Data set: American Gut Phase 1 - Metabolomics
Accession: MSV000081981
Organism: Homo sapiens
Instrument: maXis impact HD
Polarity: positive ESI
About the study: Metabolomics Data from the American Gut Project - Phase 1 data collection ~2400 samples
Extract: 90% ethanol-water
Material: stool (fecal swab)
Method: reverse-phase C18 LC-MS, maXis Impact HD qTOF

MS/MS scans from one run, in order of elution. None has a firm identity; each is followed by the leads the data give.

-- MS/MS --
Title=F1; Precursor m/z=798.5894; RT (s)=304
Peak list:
309.2560 : 372 <C23H33+>
355.2623 : 396 <C24H35O2+>
373.2729 : 525 <C24H37O3+>
391.2838 : 879 <C24H39O4+>
392.2854 : 376
408.3050 : 366
409.2405 : 217 <C29H31NO+•>
409.3146 : 200 <C21H45O7+>
411.2525 : 244 <C26H35O4+>
413.2668 : 999 <C26H37O4+>
Best ion formula, uncertain: C48H80NO8+. This ion alone may not settle the call.

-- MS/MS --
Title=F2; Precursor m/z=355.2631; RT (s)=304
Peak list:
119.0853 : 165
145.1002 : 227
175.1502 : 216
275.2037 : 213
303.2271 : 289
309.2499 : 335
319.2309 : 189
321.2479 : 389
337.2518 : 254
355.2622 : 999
Best ion formula, uncertain: C24H35O2+. May be an in-source fragment.

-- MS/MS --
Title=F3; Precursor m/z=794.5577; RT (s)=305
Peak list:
325.2523 : 426 <C23H33O+>
326.2565 : 79
353.2478 : 155 <C24H33O2+>
371.2582 : 982 <C24H35O3+>
372.2621 : 226
389.2690 : 628 <C24H37O4+>
390.2731 : 172
406.2954 : 812 <C24H40NO4+>
407.2989 : 244
411.2509 : 999 <C26H35O4+>
Best ion formula, uncertain: C48H76NO8+. This ion alone may not settle the call.

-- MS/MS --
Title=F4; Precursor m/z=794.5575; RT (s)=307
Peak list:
325.2534 : 408 <C23H33O+>
353.2482 : 166 <C24H33O2+>
371.2580 : 999 <C24H35O3+>
372.2612 : 258
389.2686 : 663 <C24H37O4+>
390.2721 : 182
406.2950 : 884 <C24H40NO4+>
407.2989 : 242
411.2512 : 830 <C26H35O4+>
426.2535 : 110 <C30H34O2+•>
Best ion formula, uncertain: C48H76NO8+. This ion alone may not settle the call.

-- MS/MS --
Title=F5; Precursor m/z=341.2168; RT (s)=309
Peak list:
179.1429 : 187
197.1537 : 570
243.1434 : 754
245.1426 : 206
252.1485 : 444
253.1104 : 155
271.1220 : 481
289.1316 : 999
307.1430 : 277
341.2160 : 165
Best ion formula, uncertain: C15H33O8+. This spectrum alone may not be enough to confirm it. Much of the strong signal is not assigned to this ion.

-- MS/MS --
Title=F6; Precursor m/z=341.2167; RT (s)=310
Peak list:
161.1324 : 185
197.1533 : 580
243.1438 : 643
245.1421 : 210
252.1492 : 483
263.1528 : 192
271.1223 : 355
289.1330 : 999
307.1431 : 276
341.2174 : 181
No confident formula. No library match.

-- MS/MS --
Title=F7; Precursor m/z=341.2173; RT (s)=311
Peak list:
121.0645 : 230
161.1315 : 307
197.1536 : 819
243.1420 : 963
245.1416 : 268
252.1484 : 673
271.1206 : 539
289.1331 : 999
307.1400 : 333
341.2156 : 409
Low-mass fragments fit 161.1315 C12H17+, 121.0645 C8H9O+. No confident formula. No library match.

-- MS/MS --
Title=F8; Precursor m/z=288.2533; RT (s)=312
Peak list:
83.0869 : 44
88.0759 : 463 <C4H10NO+>
97.0998 : 44
106.0860 : 999 <C4H12NO2+>
171.1147 : 31
227.2008 : 305 <C14H27O2+>
242.2450 : 37
270.2417 : 30
271.2063 : 79
288.2530 : 696 <C16H34NO3+ precursor>
[M+H]+ of C16H33NO3; a weak lead is Lauryl diethanolamide, CCCCCCCCCCCC(=O)N(CCO)CCO or something close to it. This scan alone may not settle the call.
Ranked candidates for C16H33NO3 [M+H]+: Lauryl diethanolamide, CCCCCCCCCCCC(=O)N(CCO)CCO, p=54%; not listed, p=46%

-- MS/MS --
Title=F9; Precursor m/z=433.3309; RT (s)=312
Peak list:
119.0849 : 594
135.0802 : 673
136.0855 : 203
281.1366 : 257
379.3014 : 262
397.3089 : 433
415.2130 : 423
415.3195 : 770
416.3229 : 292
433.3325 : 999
Composition C27H45O4+; not identified further.

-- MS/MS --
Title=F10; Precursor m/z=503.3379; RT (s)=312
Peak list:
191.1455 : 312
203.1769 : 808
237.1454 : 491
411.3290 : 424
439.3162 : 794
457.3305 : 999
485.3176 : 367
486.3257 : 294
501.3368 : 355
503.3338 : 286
Composition C30H47O6+; not identified further. This scan alone may not settle the call. Much of the strong signal is not assigned to this ion.

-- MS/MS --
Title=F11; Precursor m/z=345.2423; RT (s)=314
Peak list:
97.0645 : 160 <C6H9O+>
109.0648 : 170 <C7H9O+>
121.1009 : 27 <C9H13+>
123.0806 : 20 <C8H11O+>
177.1269 : 19 <C12H17O+>
253.1947 : 33 <C19H25+>
271.2053 : 71 <C19H27O+>
299.2358 : 57 <C21H31O+>
327.2327 : 27 <C22H31O2+>
345.2421 : 999 <C22H33O3+ precursor>
[M+H]+ of C22H32O3; best candidate, uncertain: 3-oxo-23,24-bisnor-4-cholenoate, CC(C(=O)O)C1CCC2C3CCC4=CC(=O)CCC4(C)C3CCC12C. Likely class: Steroids and steroid derivatives.
Ranked candidates for C22H32O3 [M+H]+: 3-oxo-23,24-bisnor-4-cholenoate, CC(C(=O)O)C1CCC2C3CCC4=CC(=O)CCC4(C)C3CCC12C, p=57%; CC(O)(C=O)C1CCC2C3CCC4=CC(=O)CCC4(C)C3CCC21C, p=6%; Testosterone propionate, CCC(=O)OC1CCC2C3CC=C4CC(=O)CCC4(C)C3CCC12C, p=4%; not listed, p=33%

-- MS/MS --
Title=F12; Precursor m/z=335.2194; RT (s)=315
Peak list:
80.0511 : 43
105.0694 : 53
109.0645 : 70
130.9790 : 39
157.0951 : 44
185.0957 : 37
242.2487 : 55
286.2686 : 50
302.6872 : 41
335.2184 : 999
Best ion formula, uncertain: C18H32NaO4+. This scan alone may not settle the call.

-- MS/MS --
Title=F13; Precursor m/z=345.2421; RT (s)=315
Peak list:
97.0649 : 165 <C6H9O+>
109.0646 : 183 <C7H9O+>
123.0806 : 24 <C8H11O+>
177.1274 : 19 <C12H17O+>
253.1953 : 25 <C19H25+>
271.2050 : 72 <C19H27O+>
281.2261 : 23 <C21H29+>
299.2367 : 45 <C21H31O+>
327.2316 : 31 <C22H31O2+>
345.2424 : 999 <C22H33O3+ precursor>
[M+H]+ of C22H32O3; best candidate, uncertain: 3-oxo-23,24-bisnor-4-cholenoate, CC(C(=O)O)C1CCC2C3CCC4=CC(=O)CCC4(C)C3CCC12C.
Ranked candidates for C22H32O3 [M+H]+: 3-oxo-23,24-bisnor-4-cholenoate, CC(C(=O)O)C1CCC2C3CCC4=CC(=O)CCC4(C)C3CCC12C, p=57%; CC(O)(C=O)C1CCC2C3CCC4=CC(=O)CCC4(C)C3CCC21C, p=6%; Testosterone propionate, CCC(=O)OC1CCC2C3CC=C4CC(=O)CCC4(C)C3CCC12C, p=4%; not listed, p=33%

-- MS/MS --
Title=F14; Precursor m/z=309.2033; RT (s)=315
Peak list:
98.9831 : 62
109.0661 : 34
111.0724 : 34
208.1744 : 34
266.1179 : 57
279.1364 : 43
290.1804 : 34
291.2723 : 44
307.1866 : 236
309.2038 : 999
Best ion formula, uncertain: C16H30NaO4+.

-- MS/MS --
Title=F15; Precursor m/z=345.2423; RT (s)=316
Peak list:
97.0648 : 166 <C6H9O+>
109.0648 : 186 <C7H9O+>
121.1008 : 14 <C9H13+>
123.0790 : 13
253.1941 : 28 <C19H25+>
271.2053 : 69 <C19H27O+>
281.2262 : 25 <C21H29+>
299.2359 : 41 <C21H31O+>
327.2313 : 36 <C22H31O2+>
345.2419 : 999 <C22H33O3+ precursor>
[M+H]+ of C22H32O3; best candidate, uncertain: 3-oxo-23,24-bisnor-4-cholenoate, CC(C(=O)O)C1CCC2C3CCC4=CC(=O)CCC4(C)C3CCC12C. Likely class: Steroids and steroid derivatives.
Ranked candidates for C22H32O3 [M+H]+: 3-oxo-23,24-bisnor-4-cholenoate, CC(C(=O)O)C1CCC2C3CCC4=CC(=O)CCC4(C)C3CCC12C, p=57%; CC(O)(C=O)C1CCC2C3CCC4=CC(=O)CCC4(C)C3CCC21C, p=6%; Testosterone propionate, CCC(=O)OC1CCC2C3CC=C4CC(=O)CCC4(C)C3CCC12C, p=4%; not listed, p=33%

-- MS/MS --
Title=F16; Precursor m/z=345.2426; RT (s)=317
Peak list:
97.0649 : 179 <C6H9O+>
109.0646 : 180 <C7H9O+>
123.0805 : 24 <C8H11O+>
177.1275 : 18 <C12H17O+>
253.1949 : 34 <C19H25+>
271.2050 : 69 <C19H27O+>
281.2274 : 18
299.2368 : 34 <C21H31O+>
327.2321 : 34 <C22H31O2+>
345.2424 : 999 <C22H33O3+ precursor>
[M+H]+ of C22H32O3; best candidate, uncertain: 3-oxo-23,24-bisnor-4-cholenoate, CC(C(=O)O)C1CCC2C3CCC4=CC(=O)CCC4(C)C3CCC12C. Likely class: Steroids and steroid derivatives.
Ranked candidates for C22H32O3 [M+H]+: 3-oxo-23,24-bisnor-4-cholenoate, CC(C(=O)O)C1CCC2C3CCC4=CC(=O)CCC4(C)C3CCC12C, p=57%; CC(O)(C=O)C1CCC2C3CCC4=CC(=O)CCC4(C)C3CCC21C, p=6%; Testosterone propionate, CCC(=O)OC1CCC2C3CC=C4CC(=O)CCC4(C)C3CCC12C, p=4%; not listed, p=33%

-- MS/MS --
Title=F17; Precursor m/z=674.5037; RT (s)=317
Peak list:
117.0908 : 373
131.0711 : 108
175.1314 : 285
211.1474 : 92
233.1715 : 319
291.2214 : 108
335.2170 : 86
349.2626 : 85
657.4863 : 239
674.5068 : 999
Best ion formula, uncertain: C33H72NO12+. This scan alone may not settle the call.

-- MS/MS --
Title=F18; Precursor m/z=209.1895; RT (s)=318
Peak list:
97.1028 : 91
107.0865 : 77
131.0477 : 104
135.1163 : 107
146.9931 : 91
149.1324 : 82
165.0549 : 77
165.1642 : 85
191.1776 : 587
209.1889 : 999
Composition C14H25O+; not identified further.

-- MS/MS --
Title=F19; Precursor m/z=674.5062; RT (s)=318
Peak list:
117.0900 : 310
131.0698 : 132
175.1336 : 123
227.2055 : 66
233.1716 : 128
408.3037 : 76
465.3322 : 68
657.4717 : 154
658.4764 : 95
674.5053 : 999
Best ion formula, uncertain: C33H72NO12+. This scan alone may not settle the call.

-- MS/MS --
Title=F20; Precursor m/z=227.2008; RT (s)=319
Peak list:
83.0859 : 163 <C6H11+>
97.1010 : 181 <C7H13+>
109.1002 : 138 <C8H13+>
111.1167 : 234 <C8H15+>
121.1011 : 149 <C9H13+>
135.1162 : 188
139.1104 : 149
153.1261 : 150
191.1805 : 629
209.1904 : 999 <C14H25O+>
Ion C14H27O2+, likely [M+H]+ of C14H26O2; structure open. This scan alone may not settle the call.

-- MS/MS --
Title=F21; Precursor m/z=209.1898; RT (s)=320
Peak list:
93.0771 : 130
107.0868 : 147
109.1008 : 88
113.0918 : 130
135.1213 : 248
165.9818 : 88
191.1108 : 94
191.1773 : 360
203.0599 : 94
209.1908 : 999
Ion C14H25O+, likely [M+H]+ of C14H24O; structure open.

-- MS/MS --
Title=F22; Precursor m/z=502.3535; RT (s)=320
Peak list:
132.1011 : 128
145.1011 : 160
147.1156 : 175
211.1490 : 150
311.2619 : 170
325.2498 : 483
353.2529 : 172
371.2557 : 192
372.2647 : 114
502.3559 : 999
Low-mass fragments fit 145.1011 C11H13+. No confident formula. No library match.

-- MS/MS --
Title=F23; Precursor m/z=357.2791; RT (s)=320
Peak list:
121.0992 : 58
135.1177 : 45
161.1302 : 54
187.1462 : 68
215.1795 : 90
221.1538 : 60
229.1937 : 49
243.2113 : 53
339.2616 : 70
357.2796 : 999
Composition C24H37O2+; not identified further.

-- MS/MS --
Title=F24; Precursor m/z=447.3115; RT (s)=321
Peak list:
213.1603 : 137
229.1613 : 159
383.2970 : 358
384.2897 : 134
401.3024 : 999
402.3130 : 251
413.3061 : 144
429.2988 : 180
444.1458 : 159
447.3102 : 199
Best ion formula, uncertain: C27H43O5+.

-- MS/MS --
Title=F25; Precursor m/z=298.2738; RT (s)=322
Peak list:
122.1017 : 105
133.0600 : 87
133.0988 : 90
147.1181 : 83
233.0445 : 68
250.2529 : 158 <C17H32N+>
253.1453 : 66
280.2642 : 999 <C18H34NO+>
281.2678 : 261
298.2717 : 153 <C18H36NO2+ precursor>
Ion C18H36NO2+, likely [M+H]+ of C18H35NO2; structure open.

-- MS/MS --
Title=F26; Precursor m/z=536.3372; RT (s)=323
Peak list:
120.0804 : 449 <C8H10N+>
147.1162 : 186 <C11H15+>
165.1264 : 67 <C11H17O+>
166.0857 : 339 <C9H12NO2+>
199.1490 : 149
325.2520 : 228 <C23H33O+>
335.2396 : 83
353.2483 : 124 <C24H33O2+>
371.2584 : 178 <C24H35O3+>
536.3369 : 999 <C33H46NO5+ precursor>
Best ion formula, uncertain: C33H46NO5+.

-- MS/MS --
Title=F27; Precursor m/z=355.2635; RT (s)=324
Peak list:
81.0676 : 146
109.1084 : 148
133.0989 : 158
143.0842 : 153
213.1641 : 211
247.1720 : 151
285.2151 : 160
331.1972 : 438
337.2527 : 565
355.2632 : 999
Best ion formula, uncertain: C24H35O2+.

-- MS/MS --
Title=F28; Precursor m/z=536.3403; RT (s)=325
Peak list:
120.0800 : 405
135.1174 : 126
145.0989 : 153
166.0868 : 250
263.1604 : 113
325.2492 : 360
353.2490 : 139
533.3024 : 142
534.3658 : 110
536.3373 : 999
Low-mass fragments fit 166.0868 C9H12NO2+, 135.1174 C10H15+, 120.0800 C8H10N+. No confident formula. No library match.

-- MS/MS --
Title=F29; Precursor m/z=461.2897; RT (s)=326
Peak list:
135.1186 : 84
159.1177 : 115
161.1359 : 105
269.1908 : 814 <C19H25O+>
270.1918 : 163
287.2013 : 220 <C19H27O2+>
299.2278 : 95
443.3284 : 106
459.3394 : 140
461.2885 : 999
Best ion formula, uncertain: C27H41O6+.
Ranked candidates for C27H40O6 [M+H]+: CC(=O)OC(C)=C1CCC2C3CCC4CC(OC(C)=O)CCC4(C)C3CC(OC(C)=O)C12C, p=5%; C=C1COC2(OC3CC4C5CC=C6CC(O)CC(O)C6(C)C5CCC4(C)C3C2C)C(O)C1O, p=5%; not listed, p=90%

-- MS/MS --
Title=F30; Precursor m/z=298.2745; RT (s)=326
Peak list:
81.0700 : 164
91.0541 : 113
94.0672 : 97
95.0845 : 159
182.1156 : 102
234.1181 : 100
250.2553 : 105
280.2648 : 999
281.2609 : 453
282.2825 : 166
Best ion formula, uncertain: C18H36NO2+.

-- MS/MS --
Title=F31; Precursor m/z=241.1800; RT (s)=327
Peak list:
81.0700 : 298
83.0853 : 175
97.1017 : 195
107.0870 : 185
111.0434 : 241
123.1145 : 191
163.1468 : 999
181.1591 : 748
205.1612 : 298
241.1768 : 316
Composition C14H25O3+; not identified further. This scan alone may not settle the call.

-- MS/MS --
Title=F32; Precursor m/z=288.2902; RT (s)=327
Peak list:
88.0756 : 63 <C4H10NO+>
111.1199 : 40
123.1172 : 78 <C9H15+>
240.2686 : 270 <C16H34N+>
252.2771 : 81
268.2704 : 47
270.2781 : 711 <C17H36NO+>
271.2817 : 100
277.1674 : 51
288.2903 : 999 <C17H38NO2+ precursor>
Best ion formula, uncertain: C17H38NO2+.

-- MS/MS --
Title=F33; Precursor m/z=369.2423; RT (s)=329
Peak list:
121.0645 : 999 <C8H9O+>
135.1172 : 187 <C10H15+>
147.0809 : 143 <C10H11O+>
161.0961 : 153 <C11H13O+>
269.1892 : 470 <C19H25O+>
323.2345 : 191
345.2083 : 173
351.2307 : 204 <C24H31O2+>
367.1944 : 126
369.2418 : 498 <C24H33O3+ precursor>
Composition C24H33O3+; not identified further. This scan alone may not settle the call.

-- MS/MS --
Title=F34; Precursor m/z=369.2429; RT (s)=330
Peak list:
109.1028 : 145
121.0647 : 999 <C8H9O+>
135.1159 : 421 <C10H15+>
147.0833 : 263
161.0964 : 147 <C11H13O+>
173.0940 : 239
323.2342 : 175
333.2203 : 149 <C24H29O+>
367.1862 : 140
369.2401 : 407 <C24H33O3+ precursor>
Best ion formula, uncertain: C24H33O3+.
Ranked candidates for C24H32O3 [M+H]+: CCC=CCOC1CC2C(CCC3(C)C(=O)CCC23)C2(C)C=CC(=O)C=C12, p=5%; C=C(C)C(=O)OC1(C)CCC2C3CCC4=CC(=O)C=CC4(C)C3CCC21C, p=5%; not listed, p=90%
